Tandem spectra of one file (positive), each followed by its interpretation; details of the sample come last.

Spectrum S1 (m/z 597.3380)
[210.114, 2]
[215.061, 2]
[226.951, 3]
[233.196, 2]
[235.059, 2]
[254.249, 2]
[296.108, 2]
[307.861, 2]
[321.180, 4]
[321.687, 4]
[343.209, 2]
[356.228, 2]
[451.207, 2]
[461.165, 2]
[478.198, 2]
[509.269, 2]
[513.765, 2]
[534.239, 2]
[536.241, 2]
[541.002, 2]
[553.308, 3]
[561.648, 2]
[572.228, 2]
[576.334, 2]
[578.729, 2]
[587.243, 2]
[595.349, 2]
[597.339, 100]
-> Best ion formula, uncertain: C30H54KO9+. This ion alone may not settle the call. Retention time: 5.5 min.

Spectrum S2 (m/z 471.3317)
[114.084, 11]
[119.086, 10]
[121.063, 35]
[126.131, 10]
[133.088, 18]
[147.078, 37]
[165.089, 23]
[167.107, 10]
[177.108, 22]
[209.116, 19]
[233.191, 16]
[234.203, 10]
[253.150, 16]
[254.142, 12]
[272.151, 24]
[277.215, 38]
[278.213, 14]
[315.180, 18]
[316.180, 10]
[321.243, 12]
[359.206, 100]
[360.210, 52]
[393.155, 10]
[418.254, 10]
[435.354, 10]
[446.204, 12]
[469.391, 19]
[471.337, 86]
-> Best ion formula, uncertain: C26H47O7+. Retention time: 5.5 min.
Peak assignments: 119.086 C9H11+; 121.063 C8H9O+; 165.089 C10H13O2+; 167.107 C10H15O2+; 209.116 C12H17O3+; 233.191 C16H25O+; 277.215 C18H29O2+; 315.180 C16H27O6+; 321.243 C20H33O3+; 359.206 C18H31O7+
Candidates for C26H46O7 [M+H]+, with the chance of each: 0.13 CCCCCCCCc1ccc(OCCOCCOCCOCCOCCOCCO)cc1; 0.07 CC(C)(C)CC(C)(C)c1ccc(OCCOCCOCCOCCOCCOCCO)cc1; 0.05 CCCCCCCCOCCOCCOCCOCCOCCOCCOc1ccccc1; 0.03 CC(C)CCCCCc1ccccc1OCCOCCOCCOCCOCCOCCO; 0.72 none of these

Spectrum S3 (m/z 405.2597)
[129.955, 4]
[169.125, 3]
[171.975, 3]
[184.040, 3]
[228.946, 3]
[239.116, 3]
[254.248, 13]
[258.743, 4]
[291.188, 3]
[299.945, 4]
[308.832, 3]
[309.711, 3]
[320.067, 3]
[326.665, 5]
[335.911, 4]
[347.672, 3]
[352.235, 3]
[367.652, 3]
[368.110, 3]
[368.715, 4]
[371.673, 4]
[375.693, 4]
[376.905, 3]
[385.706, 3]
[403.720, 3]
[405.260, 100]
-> Best ion formula, uncertain: C22H38NaO5+. This ion alone may not settle the call. Retention time: 5.5 min.

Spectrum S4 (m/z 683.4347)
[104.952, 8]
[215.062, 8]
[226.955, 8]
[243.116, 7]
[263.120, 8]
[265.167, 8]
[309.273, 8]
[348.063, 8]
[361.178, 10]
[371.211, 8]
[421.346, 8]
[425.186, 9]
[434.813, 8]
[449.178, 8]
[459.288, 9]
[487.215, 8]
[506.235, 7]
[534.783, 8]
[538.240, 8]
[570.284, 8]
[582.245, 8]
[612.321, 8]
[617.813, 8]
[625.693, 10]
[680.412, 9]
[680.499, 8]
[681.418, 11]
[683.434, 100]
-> Best ion formula, uncertain: C35H64NaO11+. This ion alone may not settle the call. Retention time: 6.0 min.

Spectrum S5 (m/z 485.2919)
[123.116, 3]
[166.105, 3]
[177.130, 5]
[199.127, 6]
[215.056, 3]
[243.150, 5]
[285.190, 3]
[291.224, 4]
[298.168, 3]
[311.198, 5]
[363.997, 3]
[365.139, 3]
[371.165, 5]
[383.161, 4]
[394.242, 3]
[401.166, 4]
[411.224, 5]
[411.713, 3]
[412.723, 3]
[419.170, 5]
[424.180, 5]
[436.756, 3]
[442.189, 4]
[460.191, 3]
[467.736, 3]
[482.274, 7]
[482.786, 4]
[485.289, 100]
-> Best ion formula, uncertain: C22H46O9P+. This scan alone may not settle the call. Retention time: 6.0 min.

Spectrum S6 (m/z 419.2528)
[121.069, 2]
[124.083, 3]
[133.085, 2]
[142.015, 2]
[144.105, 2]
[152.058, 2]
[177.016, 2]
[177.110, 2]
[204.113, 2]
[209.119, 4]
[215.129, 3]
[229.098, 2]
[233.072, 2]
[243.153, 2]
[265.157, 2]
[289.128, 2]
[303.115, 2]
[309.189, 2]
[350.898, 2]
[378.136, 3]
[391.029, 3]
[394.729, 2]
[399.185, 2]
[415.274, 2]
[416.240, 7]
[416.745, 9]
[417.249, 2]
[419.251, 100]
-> Best ion formula, uncertain: C26H36NaO3+. This ion alone may not settle the call. Retention time: 6.1 min.

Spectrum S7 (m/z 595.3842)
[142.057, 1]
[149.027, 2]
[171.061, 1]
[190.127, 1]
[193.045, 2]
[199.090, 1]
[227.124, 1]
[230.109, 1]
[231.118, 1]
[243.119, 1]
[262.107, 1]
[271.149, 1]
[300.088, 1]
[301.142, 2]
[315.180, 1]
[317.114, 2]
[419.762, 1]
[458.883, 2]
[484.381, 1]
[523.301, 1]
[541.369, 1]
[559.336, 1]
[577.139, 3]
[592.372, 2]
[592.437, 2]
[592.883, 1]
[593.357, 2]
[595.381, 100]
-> Best ion formula, uncertain: C31H56NaO9+. This ion alone may not settle the call. Retention time: 6.2 min.

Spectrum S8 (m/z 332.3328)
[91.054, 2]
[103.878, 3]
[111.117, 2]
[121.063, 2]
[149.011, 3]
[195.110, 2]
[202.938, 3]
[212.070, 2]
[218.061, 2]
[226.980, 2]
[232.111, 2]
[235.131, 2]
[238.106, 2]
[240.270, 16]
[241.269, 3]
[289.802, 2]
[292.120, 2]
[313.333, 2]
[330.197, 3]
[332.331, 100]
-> [M]+ of C23H42N: Benzyl-dimethyl-tetradecylammonium, CCCCCCCCCCCCCC[N+](C)(C)Cc1ccccc1, or an isomer much like it. Retention time: 6.2 min.

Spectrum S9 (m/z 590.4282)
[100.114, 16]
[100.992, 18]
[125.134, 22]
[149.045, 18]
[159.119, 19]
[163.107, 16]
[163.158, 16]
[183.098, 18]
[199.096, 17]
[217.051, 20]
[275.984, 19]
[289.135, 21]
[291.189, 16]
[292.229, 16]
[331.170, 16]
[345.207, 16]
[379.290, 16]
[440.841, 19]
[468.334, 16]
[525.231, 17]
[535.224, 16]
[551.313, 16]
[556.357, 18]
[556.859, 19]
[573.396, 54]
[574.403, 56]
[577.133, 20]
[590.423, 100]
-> Best ion formula, uncertain: C31H60NO9+. This scan alone may not settle the call. Retention time: 6.2 min.

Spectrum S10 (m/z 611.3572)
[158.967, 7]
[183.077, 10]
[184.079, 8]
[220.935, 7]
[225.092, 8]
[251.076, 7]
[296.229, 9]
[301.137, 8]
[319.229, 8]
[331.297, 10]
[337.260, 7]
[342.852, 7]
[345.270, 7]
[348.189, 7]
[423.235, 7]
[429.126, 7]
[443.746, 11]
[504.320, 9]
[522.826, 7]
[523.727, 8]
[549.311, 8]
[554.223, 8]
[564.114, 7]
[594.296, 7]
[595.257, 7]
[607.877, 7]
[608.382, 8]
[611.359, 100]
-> Best ion formula, uncertain: C31H56KO9+. This ion alone may not settle the call. Retention time: 6.3 min.

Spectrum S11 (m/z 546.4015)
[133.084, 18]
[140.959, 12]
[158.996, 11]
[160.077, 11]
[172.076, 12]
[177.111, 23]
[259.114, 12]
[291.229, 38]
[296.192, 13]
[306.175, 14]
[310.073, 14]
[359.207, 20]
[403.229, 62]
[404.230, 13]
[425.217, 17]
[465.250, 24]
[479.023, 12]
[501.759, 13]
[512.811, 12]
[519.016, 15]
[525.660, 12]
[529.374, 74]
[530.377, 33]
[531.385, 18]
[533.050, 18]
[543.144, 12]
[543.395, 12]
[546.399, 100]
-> Tentatively CCCCCCCCCc1ccc(OCCOCCOCCOCCOCCOCCOCCO)cc1 or a related isomer (C29H52O8, [M+NH4]+). This scan alone may not settle the call. Retention time: 6.3 min.
Peak assignments: 160.077 C10H10NO+; 172.076 C11H10NO+; 291.229 C19H31O2+; 359.207 C18H31O7+; 403.229 C20H35O8+; 529.374 C29H53O8+ (NH3 lost); 546.399 C29H56NO8+ (precursor)
Candidates for C29H52O8 [M+NH4]+, with the chance of each: 0.15 CCCCCCC(C)(C)c1ccc(OCCOCCOCCOCCOCCOCCOCCO)cc1; 0.09 CCCCCCCCCc1ccc(OCCOCCOCCOCCOCCOCCOCCO)cc1; 0.76 none of these

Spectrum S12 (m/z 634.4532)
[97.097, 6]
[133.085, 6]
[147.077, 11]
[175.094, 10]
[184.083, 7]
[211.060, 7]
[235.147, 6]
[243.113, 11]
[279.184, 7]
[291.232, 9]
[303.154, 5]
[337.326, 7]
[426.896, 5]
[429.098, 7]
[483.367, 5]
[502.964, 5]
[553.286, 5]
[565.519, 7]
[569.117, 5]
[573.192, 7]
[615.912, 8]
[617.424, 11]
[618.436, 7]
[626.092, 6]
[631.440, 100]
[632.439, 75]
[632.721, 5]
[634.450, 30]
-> Best ion formula, uncertain: C33H64NO10+. This scan alone may not settle the call. Some main peaks are unassigned, so the spectrum may be mixed. Retention time: 6.4 min.

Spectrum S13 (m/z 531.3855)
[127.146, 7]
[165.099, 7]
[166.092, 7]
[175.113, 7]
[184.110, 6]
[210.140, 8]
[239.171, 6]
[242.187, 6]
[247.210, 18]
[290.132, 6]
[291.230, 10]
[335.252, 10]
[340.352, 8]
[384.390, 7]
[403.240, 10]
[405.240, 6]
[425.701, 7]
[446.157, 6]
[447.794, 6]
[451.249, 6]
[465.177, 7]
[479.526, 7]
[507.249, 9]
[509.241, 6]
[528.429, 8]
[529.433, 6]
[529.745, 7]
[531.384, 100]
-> Best ion formula, uncertain: C27H56NaO8+. This ion alone may not settle the call. Retention time: 6.6 min.

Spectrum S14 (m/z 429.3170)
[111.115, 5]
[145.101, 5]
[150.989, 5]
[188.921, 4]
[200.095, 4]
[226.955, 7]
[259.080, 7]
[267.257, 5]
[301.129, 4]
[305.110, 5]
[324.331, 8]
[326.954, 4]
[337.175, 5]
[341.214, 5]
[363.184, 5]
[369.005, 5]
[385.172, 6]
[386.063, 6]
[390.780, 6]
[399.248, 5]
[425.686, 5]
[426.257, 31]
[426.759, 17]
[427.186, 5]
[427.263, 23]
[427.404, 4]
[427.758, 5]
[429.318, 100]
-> Best ion formula, uncertain: C22H46NaO6+. This ion alone may not settle the call. Retention time: 6.7 min.

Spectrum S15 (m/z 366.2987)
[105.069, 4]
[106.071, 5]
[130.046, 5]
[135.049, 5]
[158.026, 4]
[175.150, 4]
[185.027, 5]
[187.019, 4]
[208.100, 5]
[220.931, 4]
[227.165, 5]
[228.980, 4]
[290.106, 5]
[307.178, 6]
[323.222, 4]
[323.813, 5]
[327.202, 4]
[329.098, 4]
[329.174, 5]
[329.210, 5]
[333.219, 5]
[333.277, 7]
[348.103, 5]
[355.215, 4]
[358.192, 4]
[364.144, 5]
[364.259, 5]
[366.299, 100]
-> Best ion formula, uncertain: C20H41NNaO3+. This ion alone may not settle the call. Retention time: 6.7 min.

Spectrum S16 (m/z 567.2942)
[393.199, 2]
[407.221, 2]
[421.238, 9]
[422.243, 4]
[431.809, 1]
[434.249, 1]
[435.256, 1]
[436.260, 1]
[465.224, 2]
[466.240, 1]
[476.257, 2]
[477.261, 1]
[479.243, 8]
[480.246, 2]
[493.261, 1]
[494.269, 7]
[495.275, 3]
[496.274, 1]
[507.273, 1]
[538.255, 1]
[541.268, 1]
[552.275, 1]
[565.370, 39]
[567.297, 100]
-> Best ion formula, uncertain: C34H39N4O4+. This scan alone may not settle the call. Retention time: 6.7 min.

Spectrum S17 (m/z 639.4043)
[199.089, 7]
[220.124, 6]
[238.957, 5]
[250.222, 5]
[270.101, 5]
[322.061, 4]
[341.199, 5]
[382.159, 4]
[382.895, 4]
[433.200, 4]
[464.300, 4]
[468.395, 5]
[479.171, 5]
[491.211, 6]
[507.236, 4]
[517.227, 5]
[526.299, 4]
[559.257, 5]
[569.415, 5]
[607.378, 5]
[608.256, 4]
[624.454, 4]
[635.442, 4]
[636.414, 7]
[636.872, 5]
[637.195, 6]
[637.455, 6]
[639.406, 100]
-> Best ion formula, uncertain: C33H60NaO10+. This ion alone may not settle the call. Retention time: 6.8 min.

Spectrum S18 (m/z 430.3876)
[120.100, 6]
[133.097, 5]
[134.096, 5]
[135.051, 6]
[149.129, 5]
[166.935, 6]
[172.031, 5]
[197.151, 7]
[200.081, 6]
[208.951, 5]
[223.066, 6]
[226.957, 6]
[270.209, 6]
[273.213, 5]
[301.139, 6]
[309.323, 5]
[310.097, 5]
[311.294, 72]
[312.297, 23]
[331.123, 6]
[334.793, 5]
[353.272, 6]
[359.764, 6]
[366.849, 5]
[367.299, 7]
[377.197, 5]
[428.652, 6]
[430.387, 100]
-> Best ion formula, uncertain: C25H52NO4+. The call may need more than this one scan. Retention time: 6.9 min.
Peak assignments: 120.100 C5H14NO2+; 134.096 C9H12N+; 311.294 C20H39O2+; 430.387 C25H52NO4+ (precursor)
Candidates for C25H52NO4 [M]+, with the chance of each: 0.21 bis(2-hydroxyethyl)-methyl-(2-octadecanoyloxyethyl)azanium, CCCCCCCCCCCCCCCCCC(=O)OCC[N+](C)(CCO)CCO; 0.79 none of these

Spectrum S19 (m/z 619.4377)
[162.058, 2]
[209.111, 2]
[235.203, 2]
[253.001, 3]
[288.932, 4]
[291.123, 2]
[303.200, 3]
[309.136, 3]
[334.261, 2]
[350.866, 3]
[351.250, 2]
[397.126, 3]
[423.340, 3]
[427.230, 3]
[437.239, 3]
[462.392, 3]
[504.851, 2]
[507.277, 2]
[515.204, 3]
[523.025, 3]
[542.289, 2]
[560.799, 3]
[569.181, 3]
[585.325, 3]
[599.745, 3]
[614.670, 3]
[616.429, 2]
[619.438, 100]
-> The ion is C31H64NaO10+. This ion alone may not settle the call. Retention time: 7.0 min.

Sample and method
Source: Cyanobacteria
MS platform: maXis
Preparation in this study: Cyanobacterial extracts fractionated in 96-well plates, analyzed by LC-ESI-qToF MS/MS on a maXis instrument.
Run details: method: LC-ESI-qToF MS/MS, maXis
Dataset: Cyanobacteria
